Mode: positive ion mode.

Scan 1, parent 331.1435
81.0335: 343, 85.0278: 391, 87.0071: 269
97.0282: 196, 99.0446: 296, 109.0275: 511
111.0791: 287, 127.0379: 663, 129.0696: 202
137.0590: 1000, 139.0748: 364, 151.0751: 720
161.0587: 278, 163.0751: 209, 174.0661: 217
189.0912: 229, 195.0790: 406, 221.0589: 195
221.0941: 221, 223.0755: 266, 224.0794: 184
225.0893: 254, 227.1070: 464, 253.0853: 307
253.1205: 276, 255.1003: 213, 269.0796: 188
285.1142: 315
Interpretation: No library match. Tentative formulas, best first: C18H20FN2O3+ (score 0.80, explains 100%). If right, neutral C18H19FN2O3, [M+H]+. Under C18H20FN2O3+: main product ions: 255.1003 C16H15O3+, 253.1205 C17H17O2+, 253.0853 C16H13O3+, 225.0893 C15H13O2+, 221.0941 C16H13O+, 195.0790 C14H11O+, 161.0587 C10H9O2+, 139.0748 C8H11O2+, 127.0379 C6H7O3+, 111.0791 C7H11O+, 109.0275 C6H5O2+, 99.0446 C5H7O2+, 87.0071 C3H3O3+, 85.0278 C4H5O2+. RT 4.0 min.

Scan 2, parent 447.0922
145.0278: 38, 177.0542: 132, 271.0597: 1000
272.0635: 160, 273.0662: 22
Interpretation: [M+H]+ of C21H18O11; probably apigenin-7-O-glucuronide, O=C(O)C1OC(Oc2cc(O)c3c(=O)cc(-c4ccc(O)cc4)oc3c2)C(O)C(O)C1O or a near isomer. Likely class: Flavonoids. RT 4.1 min.
Annotated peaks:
  177.0542 C10H9O3+
  271.0597 C15H11O5+
Ranked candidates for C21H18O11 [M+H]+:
  apigenin-7-O-glucuronide, O=C(O)C1OC(Oc2cc(O)c3c(=O)cc(-c4ccc(O)cc4)oc3c2)C(O)C(O)C1O (0.18)
  baicalin, O=C(O)C1OC(Oc2cc3oc(-c4ccccc4)cc(=O)c3c(O)c2O)C(O)C(O)C1O (0.08)
  something else (0.74)

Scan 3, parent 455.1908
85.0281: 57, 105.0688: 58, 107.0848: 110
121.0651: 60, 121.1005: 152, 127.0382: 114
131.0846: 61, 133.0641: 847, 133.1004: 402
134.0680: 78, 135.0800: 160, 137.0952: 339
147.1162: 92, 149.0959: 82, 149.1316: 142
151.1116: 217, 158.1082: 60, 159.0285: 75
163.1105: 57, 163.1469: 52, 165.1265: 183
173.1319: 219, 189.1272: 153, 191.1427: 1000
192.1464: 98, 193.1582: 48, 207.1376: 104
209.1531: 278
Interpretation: Best ion formula, uncertain: C22H31O10+. RT 4.3 min.
Annotated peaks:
  85.0281 C4H5O2+
  105.0688 C8H9+
  107.0848 C8H11+
  121.0651 C8H9O+
  121.1005 C9H13+
  127.0382 C6H7O3+
  131.0846 C10H11+
  133.0641 C9H9O+
  133.1004 C10H13+
  135.0800 C9H11O+
  137.0952 C9H13O+
  147.1162 C11H15+
  149.0959 C10H13O+
  149.1316 C11H17+
  151.1116 C10H15O+
  159.0285 C6H7O5+
  163.1105 C11H15O+
  163.1469 C12H19+
  165.1265 C11H17O+
  173.1319 C13H17+
  189.1272 C13H17O+
  191.1427 C13H19O+
  193.1582 C13H21O+
  207.1376 C13H19O2+
  209.1531 C13H21O2+

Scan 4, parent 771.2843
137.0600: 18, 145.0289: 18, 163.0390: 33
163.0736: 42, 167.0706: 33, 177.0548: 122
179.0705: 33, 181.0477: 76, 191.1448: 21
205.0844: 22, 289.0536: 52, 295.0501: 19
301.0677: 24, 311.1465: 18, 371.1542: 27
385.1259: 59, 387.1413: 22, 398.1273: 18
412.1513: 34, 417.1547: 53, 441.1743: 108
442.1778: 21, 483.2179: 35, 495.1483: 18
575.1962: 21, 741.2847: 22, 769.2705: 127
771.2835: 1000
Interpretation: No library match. No confident formula. Small ions: 167.0706 C9H11O3+. RT 4.3 min.

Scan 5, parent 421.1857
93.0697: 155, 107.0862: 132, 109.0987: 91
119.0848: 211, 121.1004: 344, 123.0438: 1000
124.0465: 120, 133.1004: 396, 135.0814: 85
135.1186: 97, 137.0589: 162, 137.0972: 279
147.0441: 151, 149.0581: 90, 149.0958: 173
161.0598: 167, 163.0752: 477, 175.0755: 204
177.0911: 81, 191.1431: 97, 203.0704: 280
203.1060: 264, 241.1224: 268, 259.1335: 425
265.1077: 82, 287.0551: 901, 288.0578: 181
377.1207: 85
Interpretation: Ion C22H29O8+, likely [M+H]+ of C22H28O8; structure open. RT 4.3 min.
Annotated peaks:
  93.0697 C7H9+
  119.0848 C9H11+
  121.1004 C9H13+
  133.1004 C10H13+
  147.0441 C9H7O2+
  149.0581 C9H9O2+
  149.0958 C10H13O+
  161.0598 C10H9O2+
  163.0752 C10H11O2+
  175.0755 C11H11O2+
  177.0911 C11H13O2+
  191.1431 C13H19O+
  203.0704 C12H11O3+
  203.1060 C13H15O2+
  241.1224 C16H17O2+
  377.1207 C19H21O8+

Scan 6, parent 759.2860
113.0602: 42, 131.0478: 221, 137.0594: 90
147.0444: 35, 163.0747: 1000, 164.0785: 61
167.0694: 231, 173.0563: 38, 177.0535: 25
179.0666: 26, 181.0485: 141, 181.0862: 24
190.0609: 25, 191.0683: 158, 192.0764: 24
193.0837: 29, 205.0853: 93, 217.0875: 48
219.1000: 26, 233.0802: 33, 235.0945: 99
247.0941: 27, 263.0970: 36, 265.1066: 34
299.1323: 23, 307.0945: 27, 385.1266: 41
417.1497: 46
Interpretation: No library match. Tentative formulas, best first: C42H44N2NaO10+ (score 0.22, explains 100%). RT 4.4 min.

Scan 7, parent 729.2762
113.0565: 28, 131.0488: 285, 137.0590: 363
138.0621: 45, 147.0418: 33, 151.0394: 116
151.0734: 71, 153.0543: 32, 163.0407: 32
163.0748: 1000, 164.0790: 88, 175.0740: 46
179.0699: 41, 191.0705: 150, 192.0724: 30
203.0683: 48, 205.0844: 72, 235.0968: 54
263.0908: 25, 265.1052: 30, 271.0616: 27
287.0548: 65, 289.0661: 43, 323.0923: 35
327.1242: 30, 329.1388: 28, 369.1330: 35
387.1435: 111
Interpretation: Best ion formula, uncertain: C37H45O15+. RT 4.4 min.
Annotated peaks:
  131.0488 C9H7O+
  163.0748 C10H11O2+
  175.0740 C11H11O2+
  179.0699 C10H11O3+
  191.0705 C11H11O3+
  203.0683 C12H11O3+
  205.0844 C12H13O3+
  235.0968 C13H15O4+
  287.0548 C15H11O6+
  387.1435 C21H23O7+

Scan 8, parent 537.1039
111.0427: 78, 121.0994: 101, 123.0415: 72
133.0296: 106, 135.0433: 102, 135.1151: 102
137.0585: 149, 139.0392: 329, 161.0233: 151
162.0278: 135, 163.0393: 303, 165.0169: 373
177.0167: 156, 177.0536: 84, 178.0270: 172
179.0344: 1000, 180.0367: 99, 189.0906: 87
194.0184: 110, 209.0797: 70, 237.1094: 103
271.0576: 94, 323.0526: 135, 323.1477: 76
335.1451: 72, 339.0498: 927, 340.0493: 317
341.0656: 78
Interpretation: Ion C27H21O12+, likely [M+H]+ of C27H20O12; structure open. RT 4.6 min.
Annotated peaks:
  111.0427 C6H7O2+
  135.0433 C8H7O2+
  139.0392 C7H7O3+
  161.0233 C9H5O3+
  163.0393 C9H7O3+
  165.0169 C8H5O4+
  177.0167 C9H5O4+
  177.0536 C10H9O3+
  189.0906 C12H13O2+
  209.0797 C11H13O4+
  271.0576 C15H11O5+
  323.0526 C18H11O6+
  339.0498 C18H11O7+
  341.0656 C18H13O7+
Ranked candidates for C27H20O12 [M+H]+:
  Sagecoumarin, O=C(C=Cc1ccc(Oc2cc3cc(O)c(O)cc3oc2=O)c(O)c1)OC(Cc1ccc(O)c(O)c1)C(=O)O (0.23)
  something else (0.77)

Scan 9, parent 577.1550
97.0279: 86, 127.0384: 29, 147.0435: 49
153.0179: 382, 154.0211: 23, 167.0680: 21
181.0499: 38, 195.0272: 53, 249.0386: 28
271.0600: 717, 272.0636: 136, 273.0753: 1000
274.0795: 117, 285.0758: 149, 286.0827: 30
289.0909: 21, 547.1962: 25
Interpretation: Best ion formula, uncertain: C27H29O14+. RT 4.6 min.
Annotated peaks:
  97.0279 C5H5O2+
  147.0435 C9H7O2+
  153.0179 C7H5O4+
  195.0272 C9H7O5+
  271.0600 C15H11O5+
  273.0753 C15H13O5+
  285.0758 C16H13O5+

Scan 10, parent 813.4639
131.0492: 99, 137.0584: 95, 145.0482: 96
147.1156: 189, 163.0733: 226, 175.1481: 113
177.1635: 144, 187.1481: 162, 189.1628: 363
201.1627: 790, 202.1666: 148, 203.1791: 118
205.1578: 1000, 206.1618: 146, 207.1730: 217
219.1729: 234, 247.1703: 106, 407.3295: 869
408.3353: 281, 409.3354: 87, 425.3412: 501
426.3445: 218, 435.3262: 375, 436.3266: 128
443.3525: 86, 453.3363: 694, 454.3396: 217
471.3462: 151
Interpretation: Tentatively CC1(C)CCC2(C(=O)OC3OC(COC4OC(CO)C(O)C(O)C4O)C(O)C(O)C3O)CCC3(C)C(=CCC4C5(C)CC(O)C(O)C(C)(C)C5CCC43C)C2C1O or a related isomer (C42H68O15, [M+H]+). Likely class: Prenol lipids. RT 4.6 min.
Annotated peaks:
  131.0492 C9H7O+
  145.0482 C6H9O4+
  147.1156 C11H15+
  175.1481 C13H19+
  177.1635 C13H21+
  187.1481 C14H19+
  189.1628 C14H21+
  201.1627 C15H21+
  203.1791 C15H23+
  205.1578 C14H21O+
  207.1730 C14H23O+
  219.1729 C15H23O+
  407.3295 C29H43O+
  425.3412 C29H45O2+
  435.3262 C30H43O2+
  443.3525 C29H47O3+
  453.3363 C30H45O3+
  471.3462 C30H47O4+

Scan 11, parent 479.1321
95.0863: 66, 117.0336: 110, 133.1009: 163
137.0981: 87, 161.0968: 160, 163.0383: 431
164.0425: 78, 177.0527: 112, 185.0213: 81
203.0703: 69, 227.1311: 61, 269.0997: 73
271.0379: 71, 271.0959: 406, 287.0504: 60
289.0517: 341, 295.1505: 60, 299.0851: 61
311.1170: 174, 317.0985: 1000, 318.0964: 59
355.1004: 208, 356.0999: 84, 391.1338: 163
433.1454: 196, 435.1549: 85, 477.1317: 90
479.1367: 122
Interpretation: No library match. No confident formula. Small ions: 133.1009 C10H13+. RT 4.7 min.

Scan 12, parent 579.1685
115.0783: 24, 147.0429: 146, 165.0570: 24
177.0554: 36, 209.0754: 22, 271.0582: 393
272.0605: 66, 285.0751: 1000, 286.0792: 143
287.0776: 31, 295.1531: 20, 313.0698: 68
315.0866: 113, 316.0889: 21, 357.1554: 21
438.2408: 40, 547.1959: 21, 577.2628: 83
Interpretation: Tentatively Rhoifolin, CC1OC(OC2C(Oc3cc(O)c4c(=O)cc(-c5ccc(O)cc5)oc4c3)OC(CO)C(O)C2O)C(O)C(O)C1O or a related isomer (C27H30O14, [M+H]+). Likely class: Flavonoids. RT 4.7 min.
Annotated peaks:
  147.0429 C9H7O2+
  271.0582 C15H11O5+
  285.0751 C16H13O5+
  313.0698 C17H13O6+
  315.0866 C17H15O6+

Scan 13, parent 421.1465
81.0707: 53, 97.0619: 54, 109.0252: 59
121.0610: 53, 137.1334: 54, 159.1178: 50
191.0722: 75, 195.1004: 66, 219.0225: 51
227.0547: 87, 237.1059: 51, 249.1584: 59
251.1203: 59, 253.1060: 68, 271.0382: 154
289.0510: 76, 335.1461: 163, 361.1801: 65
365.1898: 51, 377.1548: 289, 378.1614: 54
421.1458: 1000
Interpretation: Best ion formula, uncertain: C19H26NaO9+. RT 4.9 min.
Annotated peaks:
  97.0619 C4H10NaO+
  109.0252 C4H6NaO2+
  121.0610 C6H10NaO+
  195.1004 C11H15O3+
  227.0547 C10H11O6+
  253.1060 C13H17O5+
  289.0510 C9H14NaO9+
  335.1461 C16H24NaO6+
  377.1548 C18H26NaO7+
  421.1458 precursor
Ranked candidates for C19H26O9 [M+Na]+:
  Cc1ccc(C(C)C)cc1OC1OC(COC(=O)CC(=O)O)C(O)C(O)C1O (0.13)
  something else (0.87)

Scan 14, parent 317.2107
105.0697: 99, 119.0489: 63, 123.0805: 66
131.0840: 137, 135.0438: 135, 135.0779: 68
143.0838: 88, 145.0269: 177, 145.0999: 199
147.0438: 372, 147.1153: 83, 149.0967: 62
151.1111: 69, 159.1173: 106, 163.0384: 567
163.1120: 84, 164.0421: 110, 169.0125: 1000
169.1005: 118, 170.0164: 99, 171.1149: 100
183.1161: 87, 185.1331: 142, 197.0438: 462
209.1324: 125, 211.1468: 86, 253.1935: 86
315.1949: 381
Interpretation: Best ion formula, uncertain: C20H29O3+. RT 4.9 min.

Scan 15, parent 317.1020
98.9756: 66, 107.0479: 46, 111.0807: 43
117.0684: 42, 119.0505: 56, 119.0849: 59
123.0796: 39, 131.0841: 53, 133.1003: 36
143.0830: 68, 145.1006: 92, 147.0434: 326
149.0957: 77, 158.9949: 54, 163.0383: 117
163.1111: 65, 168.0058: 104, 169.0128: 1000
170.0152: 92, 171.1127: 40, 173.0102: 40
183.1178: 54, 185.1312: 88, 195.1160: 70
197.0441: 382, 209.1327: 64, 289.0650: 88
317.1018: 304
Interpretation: Best ion formula, uncertain: C17H17O6+. RT 4.9 min.
Annotated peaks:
  107.0479 C7H7O+
  111.0807 C7H11O+
  117.0684 C9H9+
  119.0849 C9H11+
  131.0841 C10H11+
  145.1006 C11H13+
  147.0434 C9H7O2+
  149.0957 C10H13O+
  163.0383 C9H7O3+
  169.0128 C7H5O5+
  185.1312 C14H17+
  195.1160 C15H15+
  197.0441 C9H9O5+
  317.1018 precursor
Ranked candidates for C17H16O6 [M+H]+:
  4',6-Dihydroxy-5,7-dimethoxyflavanone, COc1cc2c(c(OC)c1O)C(=O)CC(c1ccc(O)cc1)O2 (0.47)
  something else (0.53)

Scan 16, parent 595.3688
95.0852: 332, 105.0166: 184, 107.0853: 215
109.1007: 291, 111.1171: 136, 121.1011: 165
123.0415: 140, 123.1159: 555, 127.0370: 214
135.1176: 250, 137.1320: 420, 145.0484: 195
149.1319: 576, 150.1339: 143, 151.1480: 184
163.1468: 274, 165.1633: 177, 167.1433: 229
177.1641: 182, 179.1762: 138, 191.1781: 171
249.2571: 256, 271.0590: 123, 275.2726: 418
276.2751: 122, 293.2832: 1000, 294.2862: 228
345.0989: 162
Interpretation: Best ion formula, uncertain: C29H55O12+. RT 5.0 min.
Annotated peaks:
  95.0852 C7H11+
  107.0853 C8H11+
  109.1007 C8H13+
  111.1171 C8H15+
  121.1011 C9H13+
  123.1159 C9H15+
  137.1320 C10H17+
  145.0484 C6H9O4+
  149.1319 C11H17+
  151.1480 C11H19+
  163.1468 C12H19+
  165.1633 C12H21+
  167.1433 C11H19O+
  177.1641 C13H21+
  191.1781 C14H23+
  249.2571 C18H33+
  271.0590 C15H11O5+
  275.2726 C20H35+
  293.2832 C20H37O+

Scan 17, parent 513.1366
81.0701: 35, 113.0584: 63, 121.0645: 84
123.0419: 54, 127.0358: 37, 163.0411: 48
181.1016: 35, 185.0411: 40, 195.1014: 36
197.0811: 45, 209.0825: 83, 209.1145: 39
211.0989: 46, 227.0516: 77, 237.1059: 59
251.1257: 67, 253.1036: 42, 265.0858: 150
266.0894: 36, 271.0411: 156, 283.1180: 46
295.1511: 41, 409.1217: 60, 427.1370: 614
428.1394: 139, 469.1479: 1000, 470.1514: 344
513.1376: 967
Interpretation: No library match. No confident formula. Mass differences fit CO2 to 469.1479, C3H2O3 to 427.1370. Small ions: 121.0645 C8H9O+. RT 5.0 min.

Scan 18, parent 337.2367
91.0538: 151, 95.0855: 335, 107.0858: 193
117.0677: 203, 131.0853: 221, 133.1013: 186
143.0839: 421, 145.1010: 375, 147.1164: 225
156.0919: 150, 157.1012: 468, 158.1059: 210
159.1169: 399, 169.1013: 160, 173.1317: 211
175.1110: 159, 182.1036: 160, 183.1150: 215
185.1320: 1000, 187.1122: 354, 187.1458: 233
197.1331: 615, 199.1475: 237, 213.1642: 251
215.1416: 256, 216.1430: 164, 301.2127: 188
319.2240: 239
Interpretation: Ion C20H33O4+, likely [M+H]+ of C20H32O4; structure open. RT 5.1 min.
Annotated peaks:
  91.0538 C7H7+
  95.0855 C7H11+
  107.0858 C8H11+
  131.0853 C10H11+
  133.1013 C10H13+
  145.1010 C11H13+
  147.1164 C11H15+
  156.0919 C12H12+•
  157.1012 C12H13+
  159.1169 C12H15+
  169.1013 C13H13+
  173.1317 C13H17+
  175.1110 C12H15O+
  183.1150 C14H15+
  185.1320 C14H17+
  319.2240 C20H31O3+

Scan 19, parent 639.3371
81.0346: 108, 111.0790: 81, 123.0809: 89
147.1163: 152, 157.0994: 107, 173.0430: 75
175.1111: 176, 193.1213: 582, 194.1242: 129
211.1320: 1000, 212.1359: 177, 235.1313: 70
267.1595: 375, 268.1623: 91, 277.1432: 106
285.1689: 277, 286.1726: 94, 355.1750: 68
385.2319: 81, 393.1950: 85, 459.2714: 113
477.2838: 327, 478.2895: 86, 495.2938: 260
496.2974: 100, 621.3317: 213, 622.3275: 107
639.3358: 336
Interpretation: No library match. No confident formula. Mass differences fit C6H10O5 to 477.2838, C6H12O6 to 459.2714. Small ions: 147.1163 C11H15+, 123.0809 C8H11O+. RT 5.1 min.

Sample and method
Study organism: Homo sapiens
Mass spectrometer: maXis
Method: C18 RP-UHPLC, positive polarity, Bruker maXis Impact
Material: oregano
Extract: ethanol
Dataset: CIAO C18-LC-MS/MS Positive Polarity
Keywords: fecal, plasma, food
